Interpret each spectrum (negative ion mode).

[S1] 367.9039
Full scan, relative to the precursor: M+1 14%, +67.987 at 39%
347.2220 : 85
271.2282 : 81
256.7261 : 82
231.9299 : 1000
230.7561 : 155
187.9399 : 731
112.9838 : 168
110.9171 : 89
Likely inorganic or metal-containing ion. RT 2.8 min. Energy setting: 25.

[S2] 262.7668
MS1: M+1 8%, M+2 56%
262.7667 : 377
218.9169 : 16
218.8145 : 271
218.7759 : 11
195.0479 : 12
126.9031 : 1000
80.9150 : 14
Likely inorganic or metal-containing ion. RT 3.0 min. Energy setting: 25.

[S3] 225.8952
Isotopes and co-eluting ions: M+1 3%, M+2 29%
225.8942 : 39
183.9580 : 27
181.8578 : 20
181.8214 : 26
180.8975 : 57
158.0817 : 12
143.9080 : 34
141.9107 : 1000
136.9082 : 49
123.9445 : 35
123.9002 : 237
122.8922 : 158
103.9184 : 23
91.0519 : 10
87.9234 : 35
Likely inorganic or metal-containing ion. RT 3.0 min. Energy setting: 25.

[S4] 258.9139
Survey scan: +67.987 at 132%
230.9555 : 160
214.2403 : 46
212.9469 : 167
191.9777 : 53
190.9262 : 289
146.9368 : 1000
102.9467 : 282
Likely inorganic or metal-containing ion. RT 2.5 min. Energy setting: 25.

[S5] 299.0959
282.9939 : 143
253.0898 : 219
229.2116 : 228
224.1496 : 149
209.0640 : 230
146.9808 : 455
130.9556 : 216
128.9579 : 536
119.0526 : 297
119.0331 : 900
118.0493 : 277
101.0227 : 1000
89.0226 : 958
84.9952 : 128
Ion formula probably C10H19O10-. A better scan would help confirm this. RT 1.2 min. Energy setting: 25.

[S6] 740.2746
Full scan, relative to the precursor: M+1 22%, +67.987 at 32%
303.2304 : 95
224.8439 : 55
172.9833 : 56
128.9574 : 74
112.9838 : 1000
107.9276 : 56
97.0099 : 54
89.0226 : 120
Formula: undetermined. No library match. RT 1.6 min. Energy setting: 25.

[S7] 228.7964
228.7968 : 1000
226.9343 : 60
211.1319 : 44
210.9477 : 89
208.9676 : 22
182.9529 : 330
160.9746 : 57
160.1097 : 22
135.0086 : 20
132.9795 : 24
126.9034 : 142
Likely inorganic or metal-containing ion. The spectrum may be mixed. RT 3.1 min. Energy setting: 25.

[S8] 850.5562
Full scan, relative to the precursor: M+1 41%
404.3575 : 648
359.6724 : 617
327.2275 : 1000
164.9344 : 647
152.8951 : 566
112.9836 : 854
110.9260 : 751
Likely formula C45H78NO8P ([M+CH3COO]-, ion C47H81NO10P-). Much of the strong signal is not assigned to this ion. RT 3.4 min. Energy setting: 25.

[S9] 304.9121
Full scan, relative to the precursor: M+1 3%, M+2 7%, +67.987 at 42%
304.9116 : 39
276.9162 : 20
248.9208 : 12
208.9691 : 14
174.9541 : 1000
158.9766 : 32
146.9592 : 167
Likely inorganic or metal-containing ion. A better scan would help confirm this. RT 2.6 min. Energy setting: 25.

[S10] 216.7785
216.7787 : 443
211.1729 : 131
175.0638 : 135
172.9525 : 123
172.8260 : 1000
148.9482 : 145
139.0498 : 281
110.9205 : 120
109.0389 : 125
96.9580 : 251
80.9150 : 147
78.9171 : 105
Likely inorganic or metal-containing ion. RT 3.0 min. Energy setting: 25.

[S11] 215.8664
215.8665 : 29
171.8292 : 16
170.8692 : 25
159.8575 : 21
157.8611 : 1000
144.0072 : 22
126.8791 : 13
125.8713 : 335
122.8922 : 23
Likely inorganic or metal-containing ion. The spectrum may be mixed. RT 3.0 min. Energy setting: 25.

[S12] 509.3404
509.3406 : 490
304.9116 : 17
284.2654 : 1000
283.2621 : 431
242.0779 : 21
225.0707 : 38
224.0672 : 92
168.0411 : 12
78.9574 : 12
Ion formula C25H51NO7P-; adduct and structure open. What was isolated is the M+1 isotope of that ion. RT 3.0 min. Energy setting: 25.

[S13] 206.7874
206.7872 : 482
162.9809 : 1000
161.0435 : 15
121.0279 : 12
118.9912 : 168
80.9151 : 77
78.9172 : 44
Likely inorganic or metal-containing ion. The spectrum may be mixed. RT 3.3 min. Energy setting: 25.

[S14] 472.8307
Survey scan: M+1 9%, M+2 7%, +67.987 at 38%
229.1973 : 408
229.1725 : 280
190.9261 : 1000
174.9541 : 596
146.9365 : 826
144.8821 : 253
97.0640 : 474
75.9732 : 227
Likely inorganic or metal-containing ion. RT 2.5 min. Energy setting: 25.

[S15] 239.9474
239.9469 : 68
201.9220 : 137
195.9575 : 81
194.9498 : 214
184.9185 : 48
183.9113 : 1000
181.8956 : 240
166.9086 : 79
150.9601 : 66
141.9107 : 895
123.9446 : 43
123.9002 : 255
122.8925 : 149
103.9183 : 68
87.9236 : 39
Likely inorganic or metal-containing ion. RT 3.0 min. Energy setting: 25.

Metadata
Organism: Mus musculus
Acquired on: Thermo Q Exactive Plus Orbitrap
Time: 16 weeks
Method: negative mode, reversed phase C18
Treatment: high-fat diet
Material: liver
Genotype: wild type
This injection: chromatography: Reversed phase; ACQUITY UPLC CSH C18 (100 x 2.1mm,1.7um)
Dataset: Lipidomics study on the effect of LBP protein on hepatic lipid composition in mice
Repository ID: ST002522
